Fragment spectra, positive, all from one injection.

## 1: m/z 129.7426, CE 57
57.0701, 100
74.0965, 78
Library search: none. Formula: undetermined. The spectrum may be mixed. Retention time: 1.7 min.

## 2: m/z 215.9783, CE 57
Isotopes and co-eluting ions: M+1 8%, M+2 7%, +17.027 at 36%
53.0389, 13 (C4H5+)
63.0231, 5 (C5H3+)
72.0445, 5
77.0386, 6 (C6H5+ phenyl)
90.0339, 20 (C6H4N+)
95.0492, 28
105.0448, 11
106.0289, 6 (C6H4NO+)
106.9952, 5
134.0059, 36 (C7H4NS+ (piece *c1nc2ccccc2s1))
142.9959, 21
152.0166, 27 (C7H6NOS+ (loss of O2S))
153.9780, 6 (C6H4NS2+ (loss of CH2O3))
160.0222, 18
169.9731, 12 (C6H4NOS2+ (loss of CH2O2))
198.1488, 8
199.0446, 6
215.9784, 100 (C7H6NO3S2+ precursor)
Likely 2-Benzothiazolesulfonic acid, O=S(=O)(O)c1nc2ccccc2s1 (C7H5NO3S2, [M+H]+). Class: Benzothiazoles. Estimated probability 0.72. Retention time: 1.3 min.
Chance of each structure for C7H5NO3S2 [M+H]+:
  0.72 2-Benzothiazolesulfonic acid, O=S(=O)(O)c1nc2ccccc2s1
  0.28 none of these

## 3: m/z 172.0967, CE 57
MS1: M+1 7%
55.0545, 2 (C4H7+)
67.0544, 3 (C5H7+)
68.0496, 22 (C4H6N+)
69.0336, 6 (C4H5O+)
69.0697, 2 (C5H9+)
71.0492, 10 (C4H7O+)
72.0525, 7
79.0541, 2 (C6H7+ (loss of C2H7NO3))
80.0496, 3 (C5H6N+ (loss of C3H8O3))
81.0698, 2 (C6H9+ (loss of C2H5NO3))
86.0599, 2 (C4H8NO+ (loss of C4H6O2))
94.0731, 2
109.0647, 3 (C7H9O+ (loss of CH5NO2))
112.0757, 2 (C6H10NO+ (loss of C2H4O2))
136.1203, 2
137.0595, 3 (C8H9O2+ (loss of H2O + NH3))
148.9769, 2
172.0966, 100 (C8H14NO3+ precursor)
Likely formula C8H13NO3 ([M+H]+, ion C8H14NO3+). Estimated probability 0.79. Retention time: 1.4 min.

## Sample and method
Sample origin: Homo sapiens
Acquired on: Thermo Q Exactive HF hybrid Orbitrap
Treatment: mock infection (DMEM only)
Strain: A549
Material: A549 cells
Time: 4 days
This injection: genotype: Human
Project: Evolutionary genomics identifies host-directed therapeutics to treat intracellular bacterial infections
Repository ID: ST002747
